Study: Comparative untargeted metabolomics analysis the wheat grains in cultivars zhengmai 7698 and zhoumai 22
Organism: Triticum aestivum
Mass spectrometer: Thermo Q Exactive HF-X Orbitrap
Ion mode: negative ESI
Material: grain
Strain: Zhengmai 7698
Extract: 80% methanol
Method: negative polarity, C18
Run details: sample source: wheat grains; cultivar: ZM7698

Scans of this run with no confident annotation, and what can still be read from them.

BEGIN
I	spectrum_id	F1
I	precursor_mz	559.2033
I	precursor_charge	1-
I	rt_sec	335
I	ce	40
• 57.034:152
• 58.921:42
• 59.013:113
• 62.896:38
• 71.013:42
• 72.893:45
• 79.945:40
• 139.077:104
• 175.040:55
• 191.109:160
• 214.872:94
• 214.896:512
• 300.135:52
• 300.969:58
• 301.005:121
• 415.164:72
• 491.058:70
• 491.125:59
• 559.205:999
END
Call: No confident formula. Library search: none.

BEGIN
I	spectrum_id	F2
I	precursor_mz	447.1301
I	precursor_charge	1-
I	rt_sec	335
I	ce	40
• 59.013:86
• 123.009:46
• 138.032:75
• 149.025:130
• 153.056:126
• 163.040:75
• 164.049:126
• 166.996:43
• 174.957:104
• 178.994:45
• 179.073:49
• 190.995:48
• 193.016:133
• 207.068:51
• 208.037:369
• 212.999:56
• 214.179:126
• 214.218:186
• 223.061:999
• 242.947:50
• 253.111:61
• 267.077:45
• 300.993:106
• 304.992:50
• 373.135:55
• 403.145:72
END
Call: The ion is C22H23O10-. Another ion of the same compound would help confirm this.

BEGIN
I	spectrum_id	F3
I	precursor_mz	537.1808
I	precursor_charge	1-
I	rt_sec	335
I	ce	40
• 56.043:92
• 59.013:988 C2H3O2-
• 71.013:576 C3H3O2-
• 73.028:143 C3H5O2-
• 75.004:108
• 85.029:250 C4H5O2-
• 89.023:541 C3H5O3-
• 99.081:139 C6H11O-
• 101.024:443 C4H5O3-
• 113.024:310 C5H5O3-
• 119.034:302 C4H7O4-
• 125.868:118
• 135.045:113
• 145.086:821 C7H13O3-
• 151.113:134
• 161.046:161
• 167.035:206
• 179.057:334
• 190.030:129
• 195.068:123
• 195.104:134
• 221.069:156
• 223.064:125
• 268.020:116 C11H8O8-•
• 274.018:111
• 300.986:187
• 329.126:178
• 375.274:172
• 401.188:417
• 420.906:140
• 436.840:125
• 469.122:236
• 469.190:999 C19H33O13- (CHNaO2 lost)
• 491.174:919
END
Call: Best ion formula, uncertain: C20H34NaO15-. Another ion of the same compound would help confirm this. (p = 0.83) The spectrum may be mixed.

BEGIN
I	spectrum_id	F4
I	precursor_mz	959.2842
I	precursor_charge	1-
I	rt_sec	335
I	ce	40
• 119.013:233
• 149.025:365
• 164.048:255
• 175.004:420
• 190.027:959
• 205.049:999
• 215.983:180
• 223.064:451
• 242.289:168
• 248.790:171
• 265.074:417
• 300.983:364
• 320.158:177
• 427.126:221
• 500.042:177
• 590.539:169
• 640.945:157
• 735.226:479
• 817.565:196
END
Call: [M-H]- of C45H52O23; a weak lead is COc1cc(C=CC(=O)OCC2OC(OC3(CO)OC(COC(=O)C=Cc4cc(OC)c(O)c(OC)c4)C(O)C3OC(=O)C=Cc3cc(OC)c(O)c(OC)c3)C(O)C(O)C2O)cc(OC)c1O or something close to it.

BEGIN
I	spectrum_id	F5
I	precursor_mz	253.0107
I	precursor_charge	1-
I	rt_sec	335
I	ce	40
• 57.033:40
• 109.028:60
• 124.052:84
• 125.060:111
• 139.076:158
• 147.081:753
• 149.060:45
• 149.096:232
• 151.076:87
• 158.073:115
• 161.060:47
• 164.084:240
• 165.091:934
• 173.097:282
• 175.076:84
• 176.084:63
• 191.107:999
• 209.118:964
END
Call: No confident formula. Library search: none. The spectrum may be mixed.

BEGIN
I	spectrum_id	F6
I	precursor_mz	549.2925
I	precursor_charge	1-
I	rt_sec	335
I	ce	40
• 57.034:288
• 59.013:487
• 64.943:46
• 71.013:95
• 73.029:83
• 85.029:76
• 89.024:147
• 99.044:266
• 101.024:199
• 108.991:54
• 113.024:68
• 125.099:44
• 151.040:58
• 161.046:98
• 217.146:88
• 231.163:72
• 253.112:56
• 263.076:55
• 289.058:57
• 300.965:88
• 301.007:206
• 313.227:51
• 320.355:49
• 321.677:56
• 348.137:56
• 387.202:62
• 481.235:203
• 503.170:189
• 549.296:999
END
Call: No confident formula. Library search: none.

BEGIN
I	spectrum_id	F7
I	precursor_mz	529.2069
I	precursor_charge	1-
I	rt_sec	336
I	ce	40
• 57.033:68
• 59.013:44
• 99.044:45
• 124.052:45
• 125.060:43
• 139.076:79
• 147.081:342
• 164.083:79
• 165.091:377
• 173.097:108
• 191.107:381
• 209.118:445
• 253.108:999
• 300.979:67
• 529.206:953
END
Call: No confident formula. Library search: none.

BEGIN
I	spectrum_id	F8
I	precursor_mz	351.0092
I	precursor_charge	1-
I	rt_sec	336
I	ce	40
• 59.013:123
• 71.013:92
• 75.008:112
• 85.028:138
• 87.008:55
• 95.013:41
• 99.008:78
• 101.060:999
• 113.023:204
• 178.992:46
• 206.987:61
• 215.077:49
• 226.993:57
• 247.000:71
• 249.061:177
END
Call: No confident formula. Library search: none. The spectrum may be mixed.

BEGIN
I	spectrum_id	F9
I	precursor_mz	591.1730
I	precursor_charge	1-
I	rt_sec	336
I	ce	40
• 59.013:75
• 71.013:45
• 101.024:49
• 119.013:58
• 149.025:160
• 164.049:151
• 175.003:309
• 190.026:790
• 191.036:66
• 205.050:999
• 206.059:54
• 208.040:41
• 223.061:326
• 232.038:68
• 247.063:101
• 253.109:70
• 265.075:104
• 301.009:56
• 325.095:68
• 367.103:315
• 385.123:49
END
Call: The ion is C28H31O14-.

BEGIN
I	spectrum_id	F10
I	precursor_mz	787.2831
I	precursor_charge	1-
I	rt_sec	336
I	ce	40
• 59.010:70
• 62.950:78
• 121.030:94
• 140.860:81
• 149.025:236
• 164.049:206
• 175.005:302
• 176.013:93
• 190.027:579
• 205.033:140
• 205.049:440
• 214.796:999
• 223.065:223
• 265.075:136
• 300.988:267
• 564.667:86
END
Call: Best ion formula, uncertain: C39H47O17-. A better scan would help confirm this.

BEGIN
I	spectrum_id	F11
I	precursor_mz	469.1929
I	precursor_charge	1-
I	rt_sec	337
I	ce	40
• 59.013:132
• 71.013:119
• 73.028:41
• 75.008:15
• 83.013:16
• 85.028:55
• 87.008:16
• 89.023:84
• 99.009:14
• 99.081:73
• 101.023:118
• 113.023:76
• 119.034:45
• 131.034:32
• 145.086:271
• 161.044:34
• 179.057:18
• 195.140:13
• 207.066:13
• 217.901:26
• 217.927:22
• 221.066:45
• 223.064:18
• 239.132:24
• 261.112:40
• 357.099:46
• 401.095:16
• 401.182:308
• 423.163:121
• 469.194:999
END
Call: Mass differences fit C12H20O10 to 145.086. No confident formula. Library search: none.

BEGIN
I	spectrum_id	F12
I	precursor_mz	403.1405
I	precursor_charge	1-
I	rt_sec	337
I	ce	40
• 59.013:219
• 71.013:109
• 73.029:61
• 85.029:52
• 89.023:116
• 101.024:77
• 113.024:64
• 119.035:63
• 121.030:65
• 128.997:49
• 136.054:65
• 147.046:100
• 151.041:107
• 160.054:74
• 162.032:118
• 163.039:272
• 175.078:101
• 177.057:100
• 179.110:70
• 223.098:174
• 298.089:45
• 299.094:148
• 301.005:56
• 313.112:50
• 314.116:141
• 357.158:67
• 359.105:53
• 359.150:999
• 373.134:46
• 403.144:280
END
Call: No confident formula. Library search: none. The spectrum may be mixed.

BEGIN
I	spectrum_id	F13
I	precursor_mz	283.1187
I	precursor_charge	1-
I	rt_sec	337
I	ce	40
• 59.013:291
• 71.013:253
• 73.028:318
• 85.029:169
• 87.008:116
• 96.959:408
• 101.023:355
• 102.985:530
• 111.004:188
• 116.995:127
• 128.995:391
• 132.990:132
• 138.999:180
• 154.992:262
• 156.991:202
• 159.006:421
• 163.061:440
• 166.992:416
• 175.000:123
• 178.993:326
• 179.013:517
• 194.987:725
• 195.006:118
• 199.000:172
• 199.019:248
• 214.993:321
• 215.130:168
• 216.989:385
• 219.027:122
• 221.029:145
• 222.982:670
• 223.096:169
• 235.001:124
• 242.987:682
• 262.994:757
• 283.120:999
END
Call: Best ion formula, uncertain: C14H19O6-. Much of the strong signal is not assigned to this ion. The spectrum may be mixed.

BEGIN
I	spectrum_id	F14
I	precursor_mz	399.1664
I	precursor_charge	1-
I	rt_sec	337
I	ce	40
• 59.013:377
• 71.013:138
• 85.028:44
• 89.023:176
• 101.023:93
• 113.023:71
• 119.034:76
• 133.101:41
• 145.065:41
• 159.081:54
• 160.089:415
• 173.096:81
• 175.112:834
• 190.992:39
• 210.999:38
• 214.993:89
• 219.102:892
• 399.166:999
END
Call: Mass differences fit C6H12O6 to 219.102. No confident formula. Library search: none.

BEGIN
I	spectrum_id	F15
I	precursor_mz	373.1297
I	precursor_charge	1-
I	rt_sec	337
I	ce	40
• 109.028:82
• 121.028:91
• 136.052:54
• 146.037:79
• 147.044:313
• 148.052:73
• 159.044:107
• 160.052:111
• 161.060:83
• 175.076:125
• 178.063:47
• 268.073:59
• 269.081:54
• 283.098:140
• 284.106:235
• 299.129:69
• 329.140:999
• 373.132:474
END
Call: Likely formula C20H22O7 ([M-H]-, ion C20H21O7-).
